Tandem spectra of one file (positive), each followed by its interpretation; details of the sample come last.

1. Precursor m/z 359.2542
69.0670: 0.16
83.0862: 0.14 (C6H11+)
88.0377: 0.11 (C3H6NO2+)
106.0825: 0.32
116.0711: 1.00 (C5H10NO2+)
142.1259: 0.07
163.1428: 0.09 (C7H19N2O2+)
226.1766: 0.15
271.2142: 0.09
342.2221: 0.14
Annotation: Ion formula probably C18H35N2O5+. (p = 0.75). Elutes at 20.0 min.

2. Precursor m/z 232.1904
55.0547: 1.00 (C4H7+)
57.0676: 0.26
58.0628: 0.18
60.0435: 0.10 (C2H6NO+)
69.0700: 0.78 (C5H9+)
72.0445: 0.56 (C3H6NO+)
72.0813: 0.38 (C4H10N+)
83.0865: 0.50 (C6H11+)
95.0891: 0.27
125.1295: 0.32
Annotation: Ion formula probably C12H26NO3+. (p = 0.70). Elutes at 20.1 min.

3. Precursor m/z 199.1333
53.0377: 0.16 (C4H5+)
67.0534: 0.16 (C5H7+)
69.0693: 1.00 (C5H9+)
71.0547: 0.19
83.0879: 0.20
93.0736: 0.17
97.0653: 0.15 (C6H9O+)
121.0698: 0.13
125.0548: 0.19
135.1124: 0.31
Annotation: Ion formula probably C11H19O3+. (p = 0.79). Elutes at 18.7 min.

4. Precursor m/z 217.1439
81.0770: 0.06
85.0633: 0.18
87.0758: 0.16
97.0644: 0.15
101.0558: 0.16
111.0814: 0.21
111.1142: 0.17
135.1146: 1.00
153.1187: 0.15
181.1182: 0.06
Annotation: Ion C11H21O4+, likely [M+H]+ of C11H20O4; structure open. Some main peaks are unassigned, so the spectrum may be mixed. Elutes at 18.6 min.

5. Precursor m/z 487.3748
55.0533: 0.20 (C4H7+)
81.0707: 0.42 (C6H9+)
97.1016: 0.13 (C7H13+)
100.0743: 0.14 (C5H10NO+)
121.0975: 0.20 (C4H13N2O2+)
163.1447: 0.36 (C7H19N2O2+)
180.1743: 0.91 (C12H22N+)
181.1575: 0.31 (C12H21O+)
208.1692: 1.00 (C13H22NO+)
226.1805: 0.81 (C13H24NO2+)
Annotation: Ion formula probably C26H51N2O6+. (p = 0.81). Elutes at 20.0 min.

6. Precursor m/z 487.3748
81.0695: 0.19 (C6H9+)
83.0857: 0.16 (C6H11+)
95.0851: 0.19 (C7H11+)
107.0844: 0.14 (C8H11+)
163.1486: 0.36 (C12H19+)
180.1745: 0.65 (C12H22N+)
181.1594: 0.21 (C12H21O+)
198.1829: 0.13
208.1692: 0.91 (C13H22NO+)
226.1806: 1.00 (C13H24NO2+)
Annotation: Ion formula probably C26H51N2O6+. (p = 0.81). Elutes at 20.2 min.

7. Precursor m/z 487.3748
57.0686: 0.28 (C4H9+)
69.0671: 0.18
81.0685: 0.29 (C6H9+)
83.0849: 0.33 (C6H11+)
95.0839: 0.24 (C7H11+)
97.0633: 0.20 (C6H9O+)
121.1001: 0.37 (C9H13+)
198.1825: 0.22
208.1700: 1.00 (C13H22NO+)
226.1812: 0.92 (C13H24NO2+)
Annotation: Ion formula probably C26H51N2O6+. A better scan would help confirm this. (p = 0.79). Elutes at 20.0 min.

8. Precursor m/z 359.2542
57.0697: 0.09 (C4H9+)
105.0675: 0.04
106.0841: 0.34
116.0691: 1.00 (C5H10NO2+)
134.0694: 0.04
142.1183: 0.03
181.1548: 0.18
270.2040: 0.04
271.1909: 0.23 (C15H27O4+ loss of C3H8N2O)
Annotation: Ion formula probably C18H35N2O5+. A better scan would help confirm this. (p = 0.85). Elutes at 19.5 min.

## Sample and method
Organism: Vibrio cholerae
Instrument: 6530A Q-TOF LC/MS
Study design: Untargeted metabolomics of Vibrio cholerae grown as planktonic cells or biofilm and exposed to a sublethal dose of silver nanoparticles or left unexposed. The design has four groups (growth mode by AgNP exposure) to test whether the metabolic response depends on growth mode.
This injection: medium: Lysogeny Broth; strain: O1 El Tor A1552 smooth variant
Dataset: Vibrio cholerae in planktonic and biofilm growth modes exposed to Ag nanoparticles
